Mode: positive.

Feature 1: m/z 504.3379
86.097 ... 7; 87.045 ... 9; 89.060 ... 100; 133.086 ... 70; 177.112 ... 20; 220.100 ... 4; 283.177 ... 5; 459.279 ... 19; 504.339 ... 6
Tentatively CCOCCOCCOCCOCCOCCOCCOCCOCCOCCOCCO (C22H46O11, [M+NH4]+). Retention time: 167 s.
Peak assignments: 87.045 C4H7O2+ | 89.060 C4H9O2+ | 133.086 C6H13O3+ | 177.112 C8H17O4+ | 459.279 C20H43O11+ | 504.339 C22H50NO11+ precursor
Chance of each structure for C22H46O11 [M+NH4]+: 63% CCOCCOCCOCCOCCOCCOCCOCCOCCOCCOCCO | 3% OCCOCCOCCOCCOCCCCOCCOCCOCCOCCOCCO | 34% none of these

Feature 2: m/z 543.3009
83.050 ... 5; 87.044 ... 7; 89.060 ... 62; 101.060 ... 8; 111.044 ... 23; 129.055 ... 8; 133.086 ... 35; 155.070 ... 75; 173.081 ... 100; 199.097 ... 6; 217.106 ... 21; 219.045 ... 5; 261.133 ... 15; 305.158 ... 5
Tentatively O=C(O)CCCCC(=O)OCCOCCOCCOCCOCCOCCOCCOCCOCCO (C24H46O13, [M+H]+). Retention time: 202 s.
Peak assignments: 83.050 C5H7O+ | 87.044 C4H7O2+ | 89.060 C4H9O2+ | 101.060 C5H9O2+ | 111.044 C6H7O2+ | 129.055 C6H9O3+ | 133.086 C6H13O3+ | 155.070 C8H11O3+ | 173.081 C8H13O4+ | 199.097 C10H15O4+ | 261.133 C12H21O6+
Chance of each structure for C24H46O13 [M+H]+: 52% O=C(O)CCCCC(=O)OCCOCCOCCOCCOCCOCCOCCOCCOCCO | 48% none of these

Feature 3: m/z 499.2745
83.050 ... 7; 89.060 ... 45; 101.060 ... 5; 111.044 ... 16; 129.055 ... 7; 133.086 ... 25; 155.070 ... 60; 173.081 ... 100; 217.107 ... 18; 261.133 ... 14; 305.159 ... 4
Tentatively O=C(O)CCCCC(=O)OCCOCCOCCOCCOCCOCCOCCOCCO or a related isomer (C22H42O12, [M+H]+). Retention time: 196 s.
Peak assignments: 83.050 C5H7O+ | 89.060 C4H9O2+ | 101.060 C5H9O2+ | 111.044 C6H7O2+ | 129.055 C6H9O3+ | 133.086 C6H13O3+ | 155.070 C8H11O3+ | 173.081 C8H13O4+ | 217.107 C10H17O5+ | 261.133 C12H21O6+ | 305.159 C14H25O7+
Chance of each structure for C22H42O12 [M+H]+: 40% O=C(O)CCCCC(=O)OCCOCCOCCOCCOCCOCCOCCOCCO | 4% O=C(CCCCC(=O)OCCOCCOCCOCCO)OCCOCCOCCOCCO | 56% none of these

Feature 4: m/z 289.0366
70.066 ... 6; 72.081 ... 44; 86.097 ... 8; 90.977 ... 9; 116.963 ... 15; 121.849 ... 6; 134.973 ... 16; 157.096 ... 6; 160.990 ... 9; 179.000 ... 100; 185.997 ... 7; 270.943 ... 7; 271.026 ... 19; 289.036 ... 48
Precursor loses H2O to 271.026. Low-mass fragments fit 86.097 C5H12N+, 72.081 C4H10N+. Candidate ion formulas, none certain: C5H14N4O6PS+ (score 0.09, explains 61%). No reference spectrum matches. Retention time: 132 s.

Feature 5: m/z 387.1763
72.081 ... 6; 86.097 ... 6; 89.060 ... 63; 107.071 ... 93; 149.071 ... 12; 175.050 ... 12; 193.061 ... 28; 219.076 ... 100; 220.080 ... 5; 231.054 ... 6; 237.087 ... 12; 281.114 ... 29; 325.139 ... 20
Composition C17H27N2O8+; not identified further. Likely class: Benzene and substituted derivatives. Retention time: 162 s.
Peak assignments: 72.081 C4H10N+ | 86.097 C5H12N+ | 89.060 C4H9O2+ | 107.071 C4H11O3+ | 149.071 C8H9N2O+ | 175.050 C9H7N2O2+ | 193.061 C9H9N2O3+ | 237.087 C11H13N2O4+ | 281.114 C13H17N2O5+ | 325.139 C15H21N2O6+

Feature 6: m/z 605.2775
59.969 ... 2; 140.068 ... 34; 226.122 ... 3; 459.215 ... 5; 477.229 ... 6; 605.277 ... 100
Ion formula probably C26H46NaO14+. This ion alone may not settle the call. Retention time: 230 s.

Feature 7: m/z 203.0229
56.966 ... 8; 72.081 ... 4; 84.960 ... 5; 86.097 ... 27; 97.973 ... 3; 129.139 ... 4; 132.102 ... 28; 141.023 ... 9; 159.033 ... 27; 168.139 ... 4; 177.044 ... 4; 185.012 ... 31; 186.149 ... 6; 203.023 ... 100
Likely calcium adduct ion: CaC6H11O5+. Retention time: 42 s.

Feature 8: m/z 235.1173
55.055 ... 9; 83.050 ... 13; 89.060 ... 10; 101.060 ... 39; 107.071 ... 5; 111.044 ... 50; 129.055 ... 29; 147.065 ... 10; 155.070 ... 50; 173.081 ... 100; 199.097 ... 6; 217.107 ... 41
Tentatively 6-[2-(2-hydroxyethoxy)ethoxy]-6-oxohexanoic acid, O=C(O)CCCCC(=O)OCCOCCO (C10H18O6, [M+H]+). Likely class: Hydroxy acids and derivatives. Retention time: 207 s.
Peak assignments: 55.055 C4H7+ | 83.050 C5H7O+ | 89.060 C4H9O2+ | 101.060 C5H9O2+ | 107.071 C4H11O3+ | 111.044 C6H7O2+ | 129.055 C6H9O3+ | 147.065 C6H11O4+ | 155.070 C8H11O3+ | 173.081 C8H13O4+ | 199.097 C10H15O4+ | 217.107 C10H17O5+
Chance of each structure for C10H18O6 [M+H]+: 53% 6-[2-(2-hydroxyethoxy)ethoxy]-6-oxohexanoic acid, O=C(O)CCCCC(=O)OCCOCCO | 18% bis(2-hydroxyethyl) hexanedioate, O=C(CCCCC(=O)OCCO)OCCO | 29% none of these

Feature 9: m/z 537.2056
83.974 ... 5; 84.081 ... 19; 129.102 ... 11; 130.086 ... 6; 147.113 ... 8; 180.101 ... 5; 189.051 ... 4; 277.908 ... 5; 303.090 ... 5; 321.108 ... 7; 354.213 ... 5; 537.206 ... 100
Tentatively Semotiadil, COc1ccc(OCCCN(C)CCOc2ccc3c(c2)OCO3)c(C2Sc3ccccc3N(C)C2=O)c1 (C29H32N2O6S, [M+H]+). Retention time: 212 s.
Peak assignments: 84.081 C5H10N+ | 129.102 C6H13N2O+ | 130.086 C6H12NO2+ | 147.113 C6H15N2O2+ | 180.101 C10H14NO2+ | 189.051 C6H9N2O5+ | 303.090 C13H19O6S+ | 321.108 C15H17N2O6+ | 537.206 C29H33N2O6S+ precursor

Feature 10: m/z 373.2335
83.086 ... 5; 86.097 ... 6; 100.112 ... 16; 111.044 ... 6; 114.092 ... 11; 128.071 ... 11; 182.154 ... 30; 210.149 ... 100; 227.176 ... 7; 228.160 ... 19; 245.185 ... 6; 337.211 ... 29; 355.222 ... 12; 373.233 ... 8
Tentatively O=C(O)CCCCC(=O)NCCCCCCNC(=O)CCCCC(=O)O or a related isomer (C18H32N2O6, [M+H]+). Likely class: Carboxylic acids and derivatives. Retention time: 175 s.
Peak assignments: 83.086 C6H11+ | 86.097 C5H12N+ | 100.112 C6H14N+ | 111.044 C6H7O2+ | 114.092 C6H12NO+ | 128.071 C6H10NO2+ | 182.154 C11H20NO+ | 210.149 C12H20NO2+ | 227.176 C12H23N2O2+ | 228.160 C12H22NO3+ | 245.185 C12H25N2O3+ | 355.222 C18H31N2O5+ | 373.233 C18H33N2O6+ precursor
Chance of each structure for C18H32N2O6 [M+H]+: 25% O=C(O)CCCCC(=O)NCCCCCCNC(=O)CCCCC(=O)O | 75% none of these

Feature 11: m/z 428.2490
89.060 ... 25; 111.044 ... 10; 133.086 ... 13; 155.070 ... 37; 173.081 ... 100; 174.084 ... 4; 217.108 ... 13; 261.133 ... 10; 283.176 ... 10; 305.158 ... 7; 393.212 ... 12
Tentatively O=C(O)CCCCC(=O)OCCOCCOCCOCCOCCOCCO or a related isomer (C18H34O10, [M+NH4]+). Retention time: 185 s.
Peak assignments: 89.060 C4H9O2+ | 111.044 C6H7O2+ | 133.086 C6H13O3+ | 155.070 C8H11O3+ | 173.081 C8H13O4+ | 217.108 C10H17O5+ | 283.176 C12H27O7+ | 393.212 C18H33O9+
Chance of each structure for C18H34O10 [M+NH4]+: 38% O=C(O)CCCCC(=O)OCCOCCOCCOCCOCCOCCO | 62% none of these

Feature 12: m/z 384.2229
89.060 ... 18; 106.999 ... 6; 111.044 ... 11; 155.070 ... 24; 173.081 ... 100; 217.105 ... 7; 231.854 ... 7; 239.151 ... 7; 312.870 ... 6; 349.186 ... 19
Tentatively O=C(O)CCCCC(=O)OCCOCCOCCOCCOCCO (C16H30O9, [M+NH4]+). Retention time: 177 s.
Peak assignments: 89.060 C4H9O2+ | 111.044 C6H7O2+ | 155.070 C8H11O3+ | 173.081 C8H13O4+ | 349.186 C16H29O8+
Chance of each structure for C16H30O9 [M+NH4]+: 51% O=C(O)CCCCC(=O)OCCOCCOCCOCCOCCO | 49% none of these

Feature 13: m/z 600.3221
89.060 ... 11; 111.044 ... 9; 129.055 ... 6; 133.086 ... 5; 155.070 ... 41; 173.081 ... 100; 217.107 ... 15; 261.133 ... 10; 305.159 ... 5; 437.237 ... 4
Ion formula probably C26H50NO14+. Likely class: Carboxylic acids and derivatives. Retention time: 230 s.
Peak assignments: 89.060 C4H9O2+ | 111.044 C6H7O2+ | 129.055 C6H9O3+ | 133.086 C6H13O3+ | 155.070 C8H11O3+ | 173.081 C8H13O4+ | 217.107 C10H17O5+ | 261.133 C12H21O6+ | 305.159 C14H25O7+ | 437.237 C20H37O10+

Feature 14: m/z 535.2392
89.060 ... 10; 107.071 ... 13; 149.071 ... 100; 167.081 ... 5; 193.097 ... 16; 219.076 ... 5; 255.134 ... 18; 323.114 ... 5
Low-mass fragments fit 107.071 C4H11O3+, 89.060 C4H9O2+. No confident formula. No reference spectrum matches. Retention time: 208 s.

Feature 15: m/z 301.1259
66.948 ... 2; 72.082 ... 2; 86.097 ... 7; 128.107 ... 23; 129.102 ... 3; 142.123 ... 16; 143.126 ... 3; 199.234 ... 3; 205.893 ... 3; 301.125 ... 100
Low-mass fragments fit 142.123 C8H16NO+, 128.107 C7H14NO+, 86.097 C5H12N+. No confident formula. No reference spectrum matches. Retention time: 154 s.

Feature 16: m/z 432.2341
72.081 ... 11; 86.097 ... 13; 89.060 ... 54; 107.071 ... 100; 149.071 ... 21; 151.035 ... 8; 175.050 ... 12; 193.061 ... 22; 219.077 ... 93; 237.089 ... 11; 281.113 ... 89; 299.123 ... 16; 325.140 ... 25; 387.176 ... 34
Precursor loses C2H7N to 387.176. Low-mass fragments fit 107.071 C4H11O3+, 89.060 C4H9O2+, 72.081 C4H10N+. No confident formula. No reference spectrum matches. Retention time: 162 s.

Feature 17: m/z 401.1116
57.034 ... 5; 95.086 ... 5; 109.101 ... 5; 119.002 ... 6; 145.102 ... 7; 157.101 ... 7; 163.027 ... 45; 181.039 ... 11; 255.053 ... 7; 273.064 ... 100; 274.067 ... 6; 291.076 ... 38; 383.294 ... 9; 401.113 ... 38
Low-mass fragments fit 157.101 C12H13+, 145.102 C11H13+, 109.101 C8H13+, 95.086 C7H11+. No confident formula. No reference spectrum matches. Retention time: 209 s.

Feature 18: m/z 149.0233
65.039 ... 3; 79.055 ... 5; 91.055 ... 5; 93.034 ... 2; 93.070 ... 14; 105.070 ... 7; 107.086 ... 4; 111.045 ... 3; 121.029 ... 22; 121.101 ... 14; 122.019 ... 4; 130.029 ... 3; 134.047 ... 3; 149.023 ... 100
Composition C8H5O3+; not identified further. Retention time: 224 s.

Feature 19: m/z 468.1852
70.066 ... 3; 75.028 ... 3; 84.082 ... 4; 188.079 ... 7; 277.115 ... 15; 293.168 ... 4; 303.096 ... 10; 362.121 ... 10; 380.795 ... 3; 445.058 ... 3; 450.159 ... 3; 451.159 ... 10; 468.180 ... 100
Precursor loses NH3 to 451.159. Low-mass fragments fit 70.066 C4H8N+. No confident formula. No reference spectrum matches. Retention time: 203 s.

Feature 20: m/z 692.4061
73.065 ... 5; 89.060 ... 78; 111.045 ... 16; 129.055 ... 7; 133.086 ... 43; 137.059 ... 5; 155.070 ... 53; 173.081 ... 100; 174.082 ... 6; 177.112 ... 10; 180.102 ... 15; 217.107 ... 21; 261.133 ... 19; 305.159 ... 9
Tentatively O=C(O)CCCCC(=O)OCCOCCOCCOCCOCCOCCOCCOCCOCCOCCOCCOCCO or a related isomer (C30H58O16, [M+NH4]+). Retention time: 215 s.
Peak assignments: 73.065 C4H9O+ | 89.060 C4H9O2+ | 111.045 C6H7O2+ | 129.055 C6H9O3+ | 133.086 C6H13O3+ | 155.070 C8H11O3+ | 173.081 C8H13O4+ | 177.112 C8H17O4+ | 180.102 C10H14NO2+ | 217.107 C10H17O5+ | 261.133 C12H21O6+ | 305.159 C14H25O7+
Chance of each structure for C30H58O16 [M+NH4]+: 37% O=C(O)CCCCC(=O)OCCOCCOCCOCCOCCOCCOCCOCCOCCOCCOCCOCCO | 63% none of these

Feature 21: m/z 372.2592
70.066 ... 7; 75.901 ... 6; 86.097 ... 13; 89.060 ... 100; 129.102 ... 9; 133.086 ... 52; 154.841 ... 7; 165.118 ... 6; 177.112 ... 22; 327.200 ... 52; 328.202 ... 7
Likely formula C16H34O8 ([M+NH4]+, ion C16H38NO8+). Likely class: Organooxygen compounds. Retention time: 135 s.
Peak assignments: 89.060 C4H9O2+ | 133.086 C6H13O3+ | 177.112 C8H17O4+
Chance of each structure for C16H34O8 [M+NH4]+: 30% CCOCCOCCOCCOCCOCCOCCOCCO | 5% CCC(O)COCCOCCOCCOCCOCCOCCO | 65% none of these

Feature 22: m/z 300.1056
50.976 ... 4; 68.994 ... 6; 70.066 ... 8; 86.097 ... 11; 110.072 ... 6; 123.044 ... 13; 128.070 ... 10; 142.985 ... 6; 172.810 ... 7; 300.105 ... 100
Ion formula probably C11H19NNaO7+. This ion alone may not settle the call. Retention time: 150 s.
Peak assignments: 68.994 CH2NaO2+ | 70.066 C4H8N+ | 86.097 C5H12N+ | 123.044 C7H7O2+ | 128.070 C6H10NO2+ | 142.985 C4HNO5+• | 300.105 C11H19NNaO7+ precursor

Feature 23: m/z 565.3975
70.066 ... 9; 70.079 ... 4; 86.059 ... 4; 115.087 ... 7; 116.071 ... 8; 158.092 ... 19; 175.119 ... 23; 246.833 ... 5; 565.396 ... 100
[M+H]+ of C30H52N4O6; probably Arg-CA, CC(CCC(=O)NC(CCCNC(=N)N)C(=O)O)C1CCC2C3C(O)CC4CC(O)CCC4(C)C3CC(O)C12C or a near isomer. Likely class: Steroids and steroid derivatives. Retention time: 219 s.
Peak assignments: 70.066 C4H8N+ | 115.087 C5H11N2O+ | 116.071 C5H10NO2+ | 158.092 C6H12N3O2+ | 175.119 C6H15N4O2+ | 565.396 C30H53N4O6+ precursor

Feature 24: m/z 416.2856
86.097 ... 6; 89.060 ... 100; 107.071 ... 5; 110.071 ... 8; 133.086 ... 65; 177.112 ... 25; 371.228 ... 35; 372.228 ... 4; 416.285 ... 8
Likely formula C18H38O9 ([M+NH4]+, ion C18H42NO9+). Likely class: Organooxygen compounds. Retention time: 148 s.
Peak assignments: 89.060 C4H9O2+ | 107.071 C4H11O3+ | 133.086 C6H13O3+ | 177.112 C8H17O4+ | 371.228 C16H35O9+ | 416.285 C18H42NO9+ precursor
Chance of each structure for C18H38O9 [M+NH4]+: 41% 3,6,9,12,15,18,21,24-octaoxahexacosan-1-ol, CCOCCOCCOCCOCCOCCOCCOCCOCCO | 59% none of these

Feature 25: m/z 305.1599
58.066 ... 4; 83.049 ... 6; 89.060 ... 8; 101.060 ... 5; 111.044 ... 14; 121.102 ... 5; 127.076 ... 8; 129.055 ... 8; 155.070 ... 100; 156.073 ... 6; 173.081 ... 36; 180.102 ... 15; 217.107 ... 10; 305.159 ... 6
Likely formula C14H24O7 ([M+H]+, ion C14H25O7+). Retention time: 167 s.
Peak assignments: 83.049 C5H7O+ | 89.060 C4H9O2+ | 101.060 C5H9O2+ | 111.044 C6H7O2+ | 121.102 C9H13+ | 127.076 C7H11O2+ | 129.055 C6H9O3+ | 155.070 C8H11O3+ | 173.081 C8H13O4+ | 217.107 C10H17O5+ | 305.159 C14H25O7+ precursor
Chance of each structure: 37% 1,4,7,10,13-pentaoxacyclononadecane-14,19-dione, O=C1CCCCC(=O)OCCOCCOCCOCCO1 as [M+H]+ | 8% bis[2-(2-hydroxyethoxy)ethyl] hexanedioate, O=C(CCCCC(=O)OCCOCCO)OCCOCCO as [M+H-H2O]+ | 55% none of these

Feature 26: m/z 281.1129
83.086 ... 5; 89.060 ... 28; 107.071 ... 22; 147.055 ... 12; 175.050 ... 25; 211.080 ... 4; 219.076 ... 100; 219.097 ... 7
Candidate ion formulas, none certain: C13H17N2O5+ (score 0.88, explains 74%). If right, neutral C13H16N2O5, [M+H]+. Under C13H17N2O5+: peaks explained: 219.076 C11H11N2O3+, 175.050 C9H7N2O2+, 147.055 C8H7N2O+, 107.071 C4H11O3+, 89.060 C4H9O2+, 83.086 C6H11+. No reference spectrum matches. Retention time: 183 s.

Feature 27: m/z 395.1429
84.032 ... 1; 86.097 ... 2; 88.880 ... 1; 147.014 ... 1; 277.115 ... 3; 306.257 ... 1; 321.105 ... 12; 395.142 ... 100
Low-mass fragments fit 86.097 C5H12N+. Candidate ion formulas, none certain: C16H24N2NaO8+ (score 0.10, explains 80%). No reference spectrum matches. Retention time: 128 s.

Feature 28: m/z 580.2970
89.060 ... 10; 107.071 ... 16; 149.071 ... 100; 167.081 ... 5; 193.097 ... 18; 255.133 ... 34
Low-mass fragments fit 107.071 C4H11O3+, 89.060 C4H9O2+. No confident formula. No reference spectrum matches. Retention time: 224 s.

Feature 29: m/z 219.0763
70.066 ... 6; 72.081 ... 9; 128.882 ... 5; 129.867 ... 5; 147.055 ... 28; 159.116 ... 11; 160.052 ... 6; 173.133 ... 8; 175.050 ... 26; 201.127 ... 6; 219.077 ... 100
Likely formula C11H10N2O3 ([M+H]+, ion C11H11N2O3+). Retention time: 183 s.
Peak assignments: 147.055 C8H7N2O+ | 160.052 C10H8O2+• | 175.050 C9H7N2O2+ | 219.077 C11H11N2O3+ precursor

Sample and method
Sample origin: Rattus norvegicus
Instrument: Q Exactive
Latitude and longitude as deposited: 42.06 N, 87.67 W
Time: time point 3
Sleep: sleep deprivation
Treatment: control diet
Method: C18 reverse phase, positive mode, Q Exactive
Strain: Sprague Dawley
Material: feces
Extract: methanol-water methanol-water (1:1)
Project: ONR Primary - Stool and Plasma
